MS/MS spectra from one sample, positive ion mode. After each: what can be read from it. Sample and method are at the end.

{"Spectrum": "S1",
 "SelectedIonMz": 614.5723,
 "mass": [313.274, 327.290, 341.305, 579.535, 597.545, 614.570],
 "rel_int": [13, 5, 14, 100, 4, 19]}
Ion C37H76NO5+, likely [M+NH4]+ of C37H72O5; structure open. Likely class: Glycerolipids. Confidence 0.87. Retention time: 502 s.
Peak formulas, by exact mass: 313.274 = C19H37O3+ | 327.290 = C20H39O3+ | 341.305 = C21H41O3+ | 579.535 = C37H71O4+ (loss of H2O + NH3) | 614.570 = C37H76NO5+ (precursor)

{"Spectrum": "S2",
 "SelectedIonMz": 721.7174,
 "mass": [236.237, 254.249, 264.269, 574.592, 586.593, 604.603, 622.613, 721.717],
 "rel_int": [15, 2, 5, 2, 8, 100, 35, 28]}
Candidate ion formulas, none certain: C46H93N2O3+ (86% of fragment height). Retention time: 506 s.

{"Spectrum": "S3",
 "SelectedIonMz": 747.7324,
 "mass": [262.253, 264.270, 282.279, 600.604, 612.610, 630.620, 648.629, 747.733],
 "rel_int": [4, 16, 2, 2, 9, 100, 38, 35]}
Tentatively the lipid Cer 48:3;O2 (C48H91NO3, [M+NH4]+). Confidence 0.64. Retention time: 507 s.
Peak formulas, by exact mass: 264.270 = C18H34N+ | 630.620 = C42H80NO2+ | 648.629 = C42H82NO3+ (loss of C6H13N) | 747.733 = C48H95N2O3+ (precursor)

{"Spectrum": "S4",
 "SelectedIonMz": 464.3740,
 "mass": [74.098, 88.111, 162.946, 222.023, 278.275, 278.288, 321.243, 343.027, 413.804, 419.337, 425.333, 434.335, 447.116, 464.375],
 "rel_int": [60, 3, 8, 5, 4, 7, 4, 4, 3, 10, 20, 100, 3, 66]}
Ion formula probably C28H50NO4+. This scan alone may not settle the call. Retention time: 507 s.

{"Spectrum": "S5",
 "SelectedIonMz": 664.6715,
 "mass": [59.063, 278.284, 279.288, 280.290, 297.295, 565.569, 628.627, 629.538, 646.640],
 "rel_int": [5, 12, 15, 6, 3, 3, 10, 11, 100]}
Candidate ion formulas, none certain: C47H86N+ (43% of fragment height). Retention time: 511 s.

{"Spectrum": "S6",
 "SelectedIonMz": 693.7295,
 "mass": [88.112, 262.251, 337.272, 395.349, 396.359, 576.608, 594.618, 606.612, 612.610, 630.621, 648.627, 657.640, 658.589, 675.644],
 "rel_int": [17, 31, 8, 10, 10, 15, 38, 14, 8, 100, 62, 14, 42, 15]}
Likely inorganic or metal-containing ion. Confidence 0.80. Retention time: 513 s.

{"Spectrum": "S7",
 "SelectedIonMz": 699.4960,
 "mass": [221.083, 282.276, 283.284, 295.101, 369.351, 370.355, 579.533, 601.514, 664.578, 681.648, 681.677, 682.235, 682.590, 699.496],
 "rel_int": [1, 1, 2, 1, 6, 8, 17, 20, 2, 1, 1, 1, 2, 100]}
[M+Na]+ of PA 34:0, C37H73O8P. This scan alone may not settle the call. Confidence 0.90. Retention time: 513 s.
Peak formulas, by exact mass: 579.533 = C35H72NaO4+ | 601.514 = C37H70NaO4+ (loss of H3PO4) | 699.496 = C37H73NaO8P+ (precursor)

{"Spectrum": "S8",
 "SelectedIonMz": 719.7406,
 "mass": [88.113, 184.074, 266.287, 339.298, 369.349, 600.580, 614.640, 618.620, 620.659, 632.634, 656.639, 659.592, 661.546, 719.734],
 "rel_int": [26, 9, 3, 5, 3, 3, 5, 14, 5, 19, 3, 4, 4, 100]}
Fragments with one fitting formula: 88.113 C5H14N+. Candidate ion formulas, none certain: C47H95N2O2+ (57% of fragment height). Retention time: 514 s.

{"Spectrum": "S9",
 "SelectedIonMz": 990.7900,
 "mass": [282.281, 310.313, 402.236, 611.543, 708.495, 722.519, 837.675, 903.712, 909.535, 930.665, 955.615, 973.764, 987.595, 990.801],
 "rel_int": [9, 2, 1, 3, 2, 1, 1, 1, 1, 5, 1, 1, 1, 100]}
Ion C59H109NO8P+, likely [M+H]+ of C59H108NO8P; structure open. Likely class: Glycerophospholipids. Confidence 0.71. Retention time: 515 s.
Peak formulas, by exact mass: 282.281 = C18H36NO+ | 611.543 = C41H71O3+ | 708.495 = C40H71NO7P+ | 837.675 = C50H94O7P+ | 903.712 = C54H98NO7P+• | 973.764 = C59H106O8P+ (loss of NH3) | 990.801 = C59H109NO8P+ (precursor)

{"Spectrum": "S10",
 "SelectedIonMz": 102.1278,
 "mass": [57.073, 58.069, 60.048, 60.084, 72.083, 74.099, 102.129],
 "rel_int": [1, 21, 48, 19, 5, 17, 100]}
Ion formula probably C6H16N+. Retention time: 515 s.

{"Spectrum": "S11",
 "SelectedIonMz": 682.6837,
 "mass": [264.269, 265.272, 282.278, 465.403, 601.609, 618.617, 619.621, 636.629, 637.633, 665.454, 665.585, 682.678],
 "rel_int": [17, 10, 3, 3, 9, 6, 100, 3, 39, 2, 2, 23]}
Candidate ion formulas, none certain: C47H88NO+ (50% of fragment height). Retention time: 516 s.

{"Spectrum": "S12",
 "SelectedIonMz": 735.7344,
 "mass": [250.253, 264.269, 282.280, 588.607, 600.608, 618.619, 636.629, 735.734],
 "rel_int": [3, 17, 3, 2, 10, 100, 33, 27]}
Tentatively the lipid Cer 47:2;O2 (C47H91NO3, [M+NH4]+). Confidence 0.69. Retention time: 517 s.
Peak formulas, by exact mass: 264.269 = C18H34N+ | 618.619 = C41H80NO2+ | 636.629 = C41H82NO3+ (loss of C6H13N) | 735.734 = C47H95N2O3+ (precursor)

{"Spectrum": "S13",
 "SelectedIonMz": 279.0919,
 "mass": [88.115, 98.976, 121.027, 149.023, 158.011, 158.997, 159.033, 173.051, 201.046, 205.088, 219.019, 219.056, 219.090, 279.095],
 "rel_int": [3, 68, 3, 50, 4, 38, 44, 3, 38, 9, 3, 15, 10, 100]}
Likely metal adduct ion. Confidence 0.56. Retention time: 518 s.

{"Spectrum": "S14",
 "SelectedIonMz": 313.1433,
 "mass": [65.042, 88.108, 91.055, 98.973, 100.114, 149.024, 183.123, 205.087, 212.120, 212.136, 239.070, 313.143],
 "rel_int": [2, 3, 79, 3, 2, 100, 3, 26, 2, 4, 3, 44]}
Likely Benzyl butyl phthalate, CCCCOC(=O)c1ccccc1C(=O)OCc1ccccc1 or a close isomer (C19H20O4, [M+H]+). Likely class: Benzene and substituted derivatives. Confidence 0.81. Retention time: 518 s.
Peak formulas, by exact mass: 91.055 = C7H7+ | 149.024 = C8H5O3+ | 205.087 = C12H13O3+ | 313.143 = C19H21O4+ (precursor)
Possible structures for C19H20O4 [M+H]+ (probability): Benzyl butyl phthalate, CCCCOC(=O)c1ccccc1C(=O)OCc1ccccc1: 0.45 | other: 0.55

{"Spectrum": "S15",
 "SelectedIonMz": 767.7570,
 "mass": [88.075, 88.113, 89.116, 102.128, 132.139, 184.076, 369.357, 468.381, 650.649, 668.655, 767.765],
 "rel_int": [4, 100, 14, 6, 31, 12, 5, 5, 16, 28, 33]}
Fragments with one fitting formula: 132.139 C7H18NO+, 102.128 C6H16N+. Retention time: 519 s.

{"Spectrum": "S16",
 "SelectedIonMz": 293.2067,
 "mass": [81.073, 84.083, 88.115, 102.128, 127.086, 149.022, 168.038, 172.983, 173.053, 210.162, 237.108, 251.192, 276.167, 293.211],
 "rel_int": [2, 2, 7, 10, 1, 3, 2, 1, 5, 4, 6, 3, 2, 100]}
Fragments with one fitting formula: 102.128 C6H16N+. Retention time: 523 s.

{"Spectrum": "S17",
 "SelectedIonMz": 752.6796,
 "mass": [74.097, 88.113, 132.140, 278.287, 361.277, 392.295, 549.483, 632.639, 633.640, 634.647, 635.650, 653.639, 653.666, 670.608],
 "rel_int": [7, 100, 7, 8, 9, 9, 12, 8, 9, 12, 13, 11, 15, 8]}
Ion formula probably C46H90NO6+. This scan alone may not settle the call. Confidence 0.79. Retention time: 523 s.
Peak formulas, by exact mass: 278.287 = C19H36N+ | 632.639 = C42H82NO2+ | 634.647 = C42H84NO2+

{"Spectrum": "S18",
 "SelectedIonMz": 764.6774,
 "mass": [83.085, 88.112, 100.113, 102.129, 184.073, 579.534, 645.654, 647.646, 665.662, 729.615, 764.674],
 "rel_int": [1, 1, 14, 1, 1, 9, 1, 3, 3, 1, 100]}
Fragments with one fitting formula: 102.129 C6H16N+, 100.113 C6H14N+, 83.085 C6H11+. Retention time: 524 s.

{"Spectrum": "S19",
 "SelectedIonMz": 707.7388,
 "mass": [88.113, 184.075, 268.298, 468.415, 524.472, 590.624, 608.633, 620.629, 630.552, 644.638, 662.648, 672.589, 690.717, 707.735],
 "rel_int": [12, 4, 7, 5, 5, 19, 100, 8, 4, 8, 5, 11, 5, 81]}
Candidate ion formulas, none certain: C46H95N2O2+ (34% of fragment height). Retention time: 527 s.

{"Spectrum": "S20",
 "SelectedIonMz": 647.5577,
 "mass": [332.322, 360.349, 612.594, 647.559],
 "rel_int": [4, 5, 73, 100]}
Ion formula probably C39H76NaO5+. Retention time: 528 s.

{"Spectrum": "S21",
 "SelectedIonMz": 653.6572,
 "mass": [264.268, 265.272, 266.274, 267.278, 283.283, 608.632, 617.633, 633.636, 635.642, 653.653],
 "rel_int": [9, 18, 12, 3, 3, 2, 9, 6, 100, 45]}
Ion formula probably C41H85N2O3+. Another ion of the same compound would help confirm this. Confidence 0.53. Retention time: 528 s.
Peak formulas, by exact mass: 264.268 = C18H34N+ | 617.633 = C41H81N2O+ (loss of 2 H2O) | 635.642 = C41H83N2O2+ (loss of H2O) | 653.653 = C41H85N2O3+ (precursor)

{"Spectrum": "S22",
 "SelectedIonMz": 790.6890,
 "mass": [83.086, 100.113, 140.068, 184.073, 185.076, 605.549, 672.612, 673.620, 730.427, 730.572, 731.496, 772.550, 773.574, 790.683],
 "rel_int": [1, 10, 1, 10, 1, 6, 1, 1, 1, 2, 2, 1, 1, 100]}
Fragments with one fitting formula: 100.113 C6H14N+, 83.086 C6H11+. Retention time: 530 s.

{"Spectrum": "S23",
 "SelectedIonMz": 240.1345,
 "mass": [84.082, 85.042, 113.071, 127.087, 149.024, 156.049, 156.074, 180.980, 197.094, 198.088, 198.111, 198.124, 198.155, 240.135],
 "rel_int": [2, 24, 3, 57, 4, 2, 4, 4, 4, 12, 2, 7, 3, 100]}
Precursor loses C2H2O to 198.124, C3H6 to 198.088. Retention time: 530 s.

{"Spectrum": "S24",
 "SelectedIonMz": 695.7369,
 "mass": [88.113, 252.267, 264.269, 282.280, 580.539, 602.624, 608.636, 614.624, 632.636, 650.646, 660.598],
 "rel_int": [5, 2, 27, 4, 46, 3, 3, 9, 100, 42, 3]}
Likely inorganic or metal-containing ion. Confidence 0.80. Retention time: 531 s.

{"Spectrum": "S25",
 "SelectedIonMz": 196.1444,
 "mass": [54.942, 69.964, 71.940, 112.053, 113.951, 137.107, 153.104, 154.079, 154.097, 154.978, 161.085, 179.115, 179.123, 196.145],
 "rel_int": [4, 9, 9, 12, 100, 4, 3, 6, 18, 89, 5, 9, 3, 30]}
Ion formula probably C10H18N3O+. Another ion of the same compound would help confirm this. Some main peaks are unassigned, so the spectrum may be mixed. Retention time: 533 s.

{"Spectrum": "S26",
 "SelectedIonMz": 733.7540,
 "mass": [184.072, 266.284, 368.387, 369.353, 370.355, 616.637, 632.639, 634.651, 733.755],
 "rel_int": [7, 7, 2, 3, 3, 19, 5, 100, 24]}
Candidate ion formulas, none certain: C48H97N2O2+ (75% of fragment height). Retention time: 534 s.

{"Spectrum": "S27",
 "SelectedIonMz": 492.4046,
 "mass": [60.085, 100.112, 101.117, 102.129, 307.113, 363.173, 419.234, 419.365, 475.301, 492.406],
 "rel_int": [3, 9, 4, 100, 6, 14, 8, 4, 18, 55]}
Fragments with one fitting formula: 102.129 C6H16N+, 100.112 C6H14N+. Candidate ion formulas, none certain: C30H54NO4+ (38% of fragment height). Retention time: 538 s.

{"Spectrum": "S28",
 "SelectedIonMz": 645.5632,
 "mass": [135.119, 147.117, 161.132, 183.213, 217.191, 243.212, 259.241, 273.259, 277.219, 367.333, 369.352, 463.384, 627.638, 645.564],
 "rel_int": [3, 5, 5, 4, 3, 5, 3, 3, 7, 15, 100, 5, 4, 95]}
Tentatively the lipid CE 18:4 (C45H72O2, [M+H]+). Confidence 0.59. Retention time: 538 s.
Peak formulas, by exact mass: 147.117 = C11H15+ | 161.132 = C12H17+ | 243.212 = C18H27+ | 277.219 = C18H29O2+ | 369.352 = C27H45+ | 645.564 = C45H73O2+ (precursor)

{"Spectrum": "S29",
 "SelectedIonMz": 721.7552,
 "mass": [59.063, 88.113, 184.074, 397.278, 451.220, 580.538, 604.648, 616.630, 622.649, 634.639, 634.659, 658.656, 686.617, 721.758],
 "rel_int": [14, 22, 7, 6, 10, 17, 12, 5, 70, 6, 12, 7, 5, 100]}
Fragments with one fitting formula: 88.113 C5H14N+. Candidate ion formulas, none certain: C47H97N2O2+ (41% of fragment height). Retention time: 539 s.

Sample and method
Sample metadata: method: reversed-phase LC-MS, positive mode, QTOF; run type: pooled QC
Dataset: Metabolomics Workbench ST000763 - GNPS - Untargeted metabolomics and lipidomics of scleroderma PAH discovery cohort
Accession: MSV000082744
